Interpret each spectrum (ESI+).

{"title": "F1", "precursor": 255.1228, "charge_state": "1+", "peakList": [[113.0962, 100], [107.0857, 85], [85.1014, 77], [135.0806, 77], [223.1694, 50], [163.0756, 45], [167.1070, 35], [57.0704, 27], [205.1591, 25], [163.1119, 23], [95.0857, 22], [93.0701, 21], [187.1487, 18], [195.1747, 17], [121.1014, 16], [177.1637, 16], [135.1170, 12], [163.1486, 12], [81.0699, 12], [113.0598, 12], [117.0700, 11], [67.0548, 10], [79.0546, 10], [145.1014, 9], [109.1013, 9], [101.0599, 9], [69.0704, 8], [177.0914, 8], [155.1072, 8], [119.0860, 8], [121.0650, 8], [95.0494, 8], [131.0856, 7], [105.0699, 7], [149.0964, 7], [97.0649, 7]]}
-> C13H19O5+; most likely C13H18O5 as [M+H]+. No structure assigned. Confidence 0.76. It comes off at 5.3 min.
Fragment ions: 57.0704 = C4H9+; 67.0548 = C5H7+; 69.0704 = C5H9+; 79.0546 = C6H7+; 81.0699 = C6H9+; 85.1014 = C6H13+; 93.0701 = C7H9+; 95.0494 = C6H7O+; 95.0857 = C7H11+; 97.0649 = C6H9O+; 101.0599 = C5H9O2+; 105.0699 = C8H9+; 107.0857 = C8H11+; 109.1013 = C8H13+; 113.0598 = C6H9O2+; 113.0962 = C7H13O+; 117.0700 = C9H9+; 119.0860 = C9H11+; 121.0650 = C8H9O+; 121.1014 = C9H13+; 131.0856 = C10H11+; 135.0806 = C9H11O+; 135.1170 = C10H15+; 145.1014 = C11H13+; 149.0964 = C10H13O+; 155.1072 = C9H15O2+; 163.0756 = C10H11O2+; 163.1119 = C11H15O+; 167.1070 = C10H15O2+; 177.0914 = C11H13O2+
Candidates for C13H18O5 [M+H]+, with the chance of each: COC(=O)C1=COC(OC(C)=O)C2C(C)CCC12, p=30%; COC(=O)CC1=C(C)CCC(C)(C(=O)OC)C1=O, p=3%; something else, p=67%

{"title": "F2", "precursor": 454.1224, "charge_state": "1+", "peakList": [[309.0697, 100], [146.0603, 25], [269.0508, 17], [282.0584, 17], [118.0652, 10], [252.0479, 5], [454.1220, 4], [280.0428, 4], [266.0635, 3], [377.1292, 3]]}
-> Tentative formulas, best first: C26H20N3O3S+ (97% of fragment height). If right, neutral C26H19N3O3S, [M+H]+. Assuming C26H20N3O3S+: main product ions: 282.0584 C16H12NO2S+, 252.0479 C15H10NOS+, 146.0603 C9H8NO+, 118.0652 C8H8N+. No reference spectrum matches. It comes off at 5.8 min.

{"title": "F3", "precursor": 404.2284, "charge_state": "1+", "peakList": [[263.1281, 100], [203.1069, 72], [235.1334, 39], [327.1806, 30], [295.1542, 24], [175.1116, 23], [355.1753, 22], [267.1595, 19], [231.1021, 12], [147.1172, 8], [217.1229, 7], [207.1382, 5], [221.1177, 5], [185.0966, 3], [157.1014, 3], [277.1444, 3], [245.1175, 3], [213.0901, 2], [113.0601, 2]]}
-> C19H34NO8+; most likely C19H30O8 as [M+NH4]+. No structure assigned. Confidence 0.96. It comes off at 5.4 min.
Fragment ions: 147.1172 = C11H15+; 175.1116 = C12H15O+; 203.1069 = C13H15O2+; 207.1382 = C13H19O2+; 217.1229 = C14H17O2+; 221.1177 = C13H17O3+; 267.1595 = C15H23O4+; 295.1542 = C16H23O5+; 327.1806 = C17H27O6+; 355.1753 = C18H27O7+

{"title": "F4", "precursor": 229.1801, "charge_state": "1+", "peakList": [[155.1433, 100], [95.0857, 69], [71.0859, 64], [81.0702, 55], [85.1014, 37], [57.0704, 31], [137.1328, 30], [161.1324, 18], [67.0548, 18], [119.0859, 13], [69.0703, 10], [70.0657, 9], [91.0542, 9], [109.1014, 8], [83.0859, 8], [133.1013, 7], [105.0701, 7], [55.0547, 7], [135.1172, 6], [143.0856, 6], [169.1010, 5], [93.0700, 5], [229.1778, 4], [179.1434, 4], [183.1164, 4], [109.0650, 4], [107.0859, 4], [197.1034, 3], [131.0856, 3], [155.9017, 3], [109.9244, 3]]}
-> Probably MG 10:0, C13H26O4, as [M+H-H2O]+. Confidence 0.89. It comes off at 5.2 min.
Fragment ions: 55.0547 = C4H7+; 57.0704 = C4H9+; 67.0548 = C5H7+; 69.0703 = C5H9+; 71.0859 = C5H11+; 81.0702 = C6H9+; 83.0859 = C6H11+; 85.1014 = C6H13+; 91.0542 = C7H7+; 93.0700 = C7H9+; 95.0857 = C7H11+; 105.0701 = C8H9+; 109.0650 = C7H9O+; 109.1014 = C8H13+; 119.0859 = C9H11+; 133.1013 = C10H13+; 135.1172 = C10H15+; 137.1328 = C10H17+; 155.1433 = C10H19O+; 161.1324 = C12H17+; 179.1434 = C12H19O+; 229.1778 = C13H25O3+ precursor

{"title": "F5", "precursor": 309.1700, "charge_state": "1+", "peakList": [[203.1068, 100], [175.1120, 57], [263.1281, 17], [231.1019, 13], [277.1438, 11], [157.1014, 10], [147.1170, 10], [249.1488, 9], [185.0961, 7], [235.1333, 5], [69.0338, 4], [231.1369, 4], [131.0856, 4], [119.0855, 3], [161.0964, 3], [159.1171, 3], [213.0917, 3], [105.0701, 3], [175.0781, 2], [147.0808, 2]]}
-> C17H25O5+; most likely C17H24O5 as [M+H]+. No structure assigned. Confidence 0.88. It comes off at 5.8 min.
Fragment ions: 147.1170 = C11H15+; 157.1014 = C12H13+; 175.1120 = C12H15O+; 203.1068 = C13H15O2+; 231.1019 = C14H15O3+; 235.1333 = C14H19O3+; 249.1488 = C15H21O3+; 263.1281 = C15H19O4+; 277.1438 = C16H21O4+

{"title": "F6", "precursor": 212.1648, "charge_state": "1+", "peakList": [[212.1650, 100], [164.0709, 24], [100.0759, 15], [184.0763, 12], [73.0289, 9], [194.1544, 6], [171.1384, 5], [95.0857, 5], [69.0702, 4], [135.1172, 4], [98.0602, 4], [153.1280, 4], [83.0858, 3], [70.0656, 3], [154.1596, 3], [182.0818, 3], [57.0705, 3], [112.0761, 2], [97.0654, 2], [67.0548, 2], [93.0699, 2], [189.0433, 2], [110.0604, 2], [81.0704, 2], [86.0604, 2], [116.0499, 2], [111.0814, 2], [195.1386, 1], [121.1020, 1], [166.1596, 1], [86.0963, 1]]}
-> Losses from the precursor: H2O to 194.1544. Fragments with one fitting formula: 171.1384 C10H19O2+, 166.1596 C11H20N+, 154.1596 C10H20N+, 153.1280 C10H17O+, 135.1172 C10H15+, 112.0761 C6H10NO+, 110.0604 C6H8NO+, 100.0759 C5H10NO+, 98.0602 C5H8NO+, 97.0654 C6H9O+, 95.0857 C7H11+, 93.0699 C7H9+, 86.0963 C5H12N+, 86.0604 C4H8NO+, 83.0858 C6H11+, 81.0704 C6H9+, 73.0289 C3H5O2+, 70.0656 C4H8N+, 69.0702 C5H9+, 67.0548 C5H7+, 57.0705 C4H9+. No confident formula. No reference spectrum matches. It comes off at 4.1 min.

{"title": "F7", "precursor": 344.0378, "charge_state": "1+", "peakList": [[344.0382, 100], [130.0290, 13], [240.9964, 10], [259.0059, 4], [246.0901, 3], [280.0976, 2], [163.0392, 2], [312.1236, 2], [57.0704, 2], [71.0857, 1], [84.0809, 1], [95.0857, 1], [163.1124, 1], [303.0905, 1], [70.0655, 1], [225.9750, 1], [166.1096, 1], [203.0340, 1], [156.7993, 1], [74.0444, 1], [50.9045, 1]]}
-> Fragments with one fitting formula: 95.0857 C7H11+, 84.0809 C5H10N+, 71.0857 C5H11+, 70.0655 C4H8N+, 57.0704 C4H9+. No confident formula. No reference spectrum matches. It comes off at 4.6 min.

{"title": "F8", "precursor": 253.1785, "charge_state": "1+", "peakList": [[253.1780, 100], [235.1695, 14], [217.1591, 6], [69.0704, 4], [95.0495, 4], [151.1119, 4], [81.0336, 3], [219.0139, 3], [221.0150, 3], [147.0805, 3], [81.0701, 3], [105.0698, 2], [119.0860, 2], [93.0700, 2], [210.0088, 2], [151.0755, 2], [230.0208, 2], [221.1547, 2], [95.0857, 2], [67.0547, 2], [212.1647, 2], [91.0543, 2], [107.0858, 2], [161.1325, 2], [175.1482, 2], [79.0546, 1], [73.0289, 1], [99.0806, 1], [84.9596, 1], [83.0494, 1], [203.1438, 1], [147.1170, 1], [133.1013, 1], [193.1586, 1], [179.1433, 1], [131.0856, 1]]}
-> Fragments with one fitting formula: 161.1325 C12H17+, 151.1119 C10H15O+, 147.1170 C11H15+, 133.1013 C10H13+, 119.0860 C9H11+, 107.0858 C8H11+, 105.0698 C8H9+, 99.0806 C6H11O+, 95.0857 C7H11+, 95.0495 C6H7O+, 93.0700 C7H9+, 91.0543 C7H7+, 83.0494 C5H7O+, 81.0701 C6H9+, 81.0336 C5H5O+, 79.0546 C6H7+, 73.0289 C3H5O2+, 69.0704 C5H9+, 67.0547 C5H7+. No confident formula. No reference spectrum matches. It comes off at 4.5 min.

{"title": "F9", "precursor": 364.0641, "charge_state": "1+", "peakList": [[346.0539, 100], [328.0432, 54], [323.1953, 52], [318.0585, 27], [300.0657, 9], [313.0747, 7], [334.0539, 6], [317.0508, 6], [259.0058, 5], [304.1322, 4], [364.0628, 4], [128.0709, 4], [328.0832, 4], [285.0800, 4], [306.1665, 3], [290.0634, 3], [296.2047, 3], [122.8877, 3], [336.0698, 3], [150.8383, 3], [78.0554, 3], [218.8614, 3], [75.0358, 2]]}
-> Ion formula probably C20H14NO4S+. Confidence 0.66. It comes off at 4.5 min.
Fragment ions: 259.0058 = C13H7O4S+; 300.0657 = C19H10NO3+; 318.0585 = C19H12NO2S+; 334.0539 = C19H12NO3S+; 346.0539 = C20H12NO3S+; 364.0628 = C20H14NO4S+ precursor

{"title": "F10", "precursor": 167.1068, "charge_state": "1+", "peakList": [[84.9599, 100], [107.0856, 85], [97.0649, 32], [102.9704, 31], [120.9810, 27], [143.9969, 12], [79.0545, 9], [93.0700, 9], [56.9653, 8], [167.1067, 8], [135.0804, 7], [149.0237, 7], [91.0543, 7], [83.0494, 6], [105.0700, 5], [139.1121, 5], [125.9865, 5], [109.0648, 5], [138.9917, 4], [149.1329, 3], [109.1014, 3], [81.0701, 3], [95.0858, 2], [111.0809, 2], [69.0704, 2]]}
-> C10H15O2+; most likely C10H14O2 as [M+H]+. No structure assigned. Some main peaks are unassigned, so the spectrum may be mixed. It comes off at 5.4 min.

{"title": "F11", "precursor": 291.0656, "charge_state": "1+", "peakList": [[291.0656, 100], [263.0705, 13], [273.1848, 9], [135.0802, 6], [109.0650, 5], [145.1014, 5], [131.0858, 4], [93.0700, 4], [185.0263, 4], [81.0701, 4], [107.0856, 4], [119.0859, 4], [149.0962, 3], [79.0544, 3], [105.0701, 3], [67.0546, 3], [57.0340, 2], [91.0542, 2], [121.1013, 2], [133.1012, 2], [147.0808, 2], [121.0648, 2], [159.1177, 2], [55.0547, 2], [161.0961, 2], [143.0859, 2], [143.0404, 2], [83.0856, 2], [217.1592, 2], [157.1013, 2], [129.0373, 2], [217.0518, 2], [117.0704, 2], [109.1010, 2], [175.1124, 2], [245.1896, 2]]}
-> Losses from the precursor: CO to 263.0705. Fragments with one fitting formula: 135.0802 C9H11O+, 121.0648 C8H9O+, 109.1010 C8H13+, 109.0650 C7H9O+, 107.0856 C8H11+, 105.0701 C8H9+, 93.0700 C7H9+, 91.0542 C7H7+, 83.0856 C6H11+, 81.0701 C6H9+, 79.0544 C6H7+, 67.0546 C5H7+, 57.0340 C3H5O+, 55.0547 C4H7+. Possible markers: 91.0542 (benzyl or tropylium). No confident formula. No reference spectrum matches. It comes off at 4.5 min.

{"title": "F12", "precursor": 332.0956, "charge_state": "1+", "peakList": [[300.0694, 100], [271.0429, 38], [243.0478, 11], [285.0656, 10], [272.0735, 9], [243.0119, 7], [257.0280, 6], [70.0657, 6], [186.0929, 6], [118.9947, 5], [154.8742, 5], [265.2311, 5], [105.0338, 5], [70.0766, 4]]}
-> Losses from the precursor: CH4O to 300.0694. Tentative formulas, best first: C11H19NNaO9+ (63% of fragment height). If right, neutral C11H19NO9, [M+Na]+. Assuming C11H19NNaO9+: main product ions: 300.0694 C10H15NNaO8+, 272.0735 C9H15NNaO7+, 271.0429 C9H12NaO8+, 257.0280 C8H10NaO8+, 243.0478 C8H12NaO7+, 243.0119 C7H8NaO8+, 118.9947 CH4NaO5+, 105.0338 C7H5O+, 70.0657 C4H8N+. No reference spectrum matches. It comes off at 4.3 min.

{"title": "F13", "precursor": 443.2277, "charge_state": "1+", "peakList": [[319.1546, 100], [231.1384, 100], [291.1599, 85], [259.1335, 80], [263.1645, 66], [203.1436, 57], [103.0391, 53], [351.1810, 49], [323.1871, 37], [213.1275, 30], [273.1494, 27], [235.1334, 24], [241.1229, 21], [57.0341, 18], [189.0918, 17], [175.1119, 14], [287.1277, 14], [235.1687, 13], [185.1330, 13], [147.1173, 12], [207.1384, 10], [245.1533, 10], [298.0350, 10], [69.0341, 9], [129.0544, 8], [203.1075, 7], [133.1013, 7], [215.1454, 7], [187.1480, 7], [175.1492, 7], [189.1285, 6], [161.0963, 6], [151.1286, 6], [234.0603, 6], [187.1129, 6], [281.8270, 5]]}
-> Losses from the precursor: C6H12O6 to 263.1645. Fragments with one fitting formula: 147.1173 C11H15+, 133.1013 C10H13+, 129.0544 C6H9O3+, 103.0391 C4H7O3+, 69.0341 C4H5O+, 57.0341 C3H5O+. No confident formula. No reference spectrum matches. It comes off at 5.8 min.

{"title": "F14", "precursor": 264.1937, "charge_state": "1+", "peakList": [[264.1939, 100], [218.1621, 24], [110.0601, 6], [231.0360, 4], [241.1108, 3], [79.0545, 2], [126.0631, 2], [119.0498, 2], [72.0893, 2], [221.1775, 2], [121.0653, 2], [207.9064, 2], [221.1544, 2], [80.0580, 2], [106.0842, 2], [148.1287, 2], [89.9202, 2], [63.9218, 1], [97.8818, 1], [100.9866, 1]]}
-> No confident formula. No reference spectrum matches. It comes off at 5.0 min.

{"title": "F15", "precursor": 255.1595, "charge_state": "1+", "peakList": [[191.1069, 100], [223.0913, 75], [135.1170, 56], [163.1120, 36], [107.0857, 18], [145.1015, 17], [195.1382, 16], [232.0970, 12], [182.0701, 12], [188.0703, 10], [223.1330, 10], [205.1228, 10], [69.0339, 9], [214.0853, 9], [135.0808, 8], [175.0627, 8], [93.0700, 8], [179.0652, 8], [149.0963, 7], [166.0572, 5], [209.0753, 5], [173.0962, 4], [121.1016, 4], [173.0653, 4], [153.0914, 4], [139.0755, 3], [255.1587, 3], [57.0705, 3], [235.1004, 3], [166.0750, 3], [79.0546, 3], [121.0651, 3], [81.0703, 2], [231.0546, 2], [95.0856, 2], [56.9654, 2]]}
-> Ion formula probably C14H23O4+. Confidence 0.76. It comes off at 5.6 min.
Fragment ions: 69.0339 = C4H5O+; 93.0700 = C7H9+; 107.0857 = C8H11+; 121.1016 = C9H13+; 135.0808 = C9H11O+; 135.1170 = C10H15+; 145.1015 = C11H13+; 149.0963 = C10H13O+; 163.1120 = C11H15O+; 173.0962 = C12H13O+; 191.1069 = C12H15O2+; 195.1382 = C12H19O2+; 205.1228 = C13H17O2+; 223.1330 = C13H19O3+; 255.1587 = C14H23O4+ precursor
Candidates for C14H22O4 [M+H]+, with the chance of each: dimethyl 2-cyclohexyl-4-methylidenepentanedioate, C=C(CC(C(=O)OC)C1CCCCC1)C(=O)OC, p=6%; dimethyl 2-non-4-ynylpropanedioate, CCCCC#CCCCC(C(=O)OC)C(=O)OC, p=6%; ethyl 7-(3-hydroxy-5-oxocyclopenten-1-yl)heptanoate, CCOC(=O)CCCCCCC1=CC(O)CC1=O, p=3%; something else, p=85%

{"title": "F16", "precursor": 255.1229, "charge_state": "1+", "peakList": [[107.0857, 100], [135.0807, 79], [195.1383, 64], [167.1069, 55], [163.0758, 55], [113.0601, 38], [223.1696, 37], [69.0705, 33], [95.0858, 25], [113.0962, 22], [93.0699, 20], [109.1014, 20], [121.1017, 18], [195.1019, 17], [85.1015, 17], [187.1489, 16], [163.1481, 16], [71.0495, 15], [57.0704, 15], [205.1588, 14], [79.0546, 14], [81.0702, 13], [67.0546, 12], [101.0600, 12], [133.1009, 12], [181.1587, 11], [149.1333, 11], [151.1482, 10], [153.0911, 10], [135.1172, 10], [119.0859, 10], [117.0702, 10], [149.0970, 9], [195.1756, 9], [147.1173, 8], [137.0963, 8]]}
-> Losses from the precursor: C2H4O2 to 195.1019, C6H10O5 to 93.0699. Tentative formulas, best first: C13H19O5+ (88% of fragment height). If right, neutral C13H18O5, [M+H]+. Assuming C13H19O5+: assigned ions: 195.1019 C11H15O3+, 167.1069 C10H15O2+, 163.0758 C10H11O2+, 153.0911 C9H13O2+, 149.1333 C11H17+, 149.0970 C10H13O+, 147.1173 C11H15+, 137.0963 C9H13O+, 135.1172 C10H15+, 135.0807 C9H11O+, 133.1009 C10H13+, 121.1017 C9H13+, 119.0859 C9H11+, 117.0702 C9H9+, 113.0962 C7H13O+, 113.0601 C6H9O2+, 109.1014 C8H13+, 107.0857 C8H11+, 101.0600 C5H9O2+, 95.0858 C7H11+, 93.0699 C7H9+, 85.1015 C6H13+, 81.0702 C6H9+, 79.0546 C6H7+, 71.0495 C4H7O+, 69.0705 C5H9+, 67.0546 C5H7+, 57.0704 C4H9+. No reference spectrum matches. It comes off at 4.8 min.

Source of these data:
Organism listed for the study: Bacteria
MS platform: Q Exactive
Strain: JB182
Treatment: iron added
Title: Cheese culture extracts 20190516
Tags: cheese, bacteria, siderophore
